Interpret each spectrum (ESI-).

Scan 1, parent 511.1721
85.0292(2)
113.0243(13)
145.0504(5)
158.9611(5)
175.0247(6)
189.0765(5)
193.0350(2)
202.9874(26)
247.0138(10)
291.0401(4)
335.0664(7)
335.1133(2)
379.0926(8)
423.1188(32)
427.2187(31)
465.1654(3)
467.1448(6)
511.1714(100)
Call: By mass alone: 113.0243 C5H5O3-, 85.0292 C4H5O2-. CE 25.

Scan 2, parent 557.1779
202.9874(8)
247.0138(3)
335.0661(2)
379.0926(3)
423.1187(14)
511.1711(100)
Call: Losses from the precursor: CH2O2 to 511.1711. Ranked ion formulas (unconfirmed): C18H39O15P2- 0.14; C20H34N2O14P- 0.09. CE 25.

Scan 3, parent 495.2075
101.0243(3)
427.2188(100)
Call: Ranked ion formulas (unconfirmed): C25H35O8S- 0.40. CE 30.

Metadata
Study organism: Homo sapiens
Study: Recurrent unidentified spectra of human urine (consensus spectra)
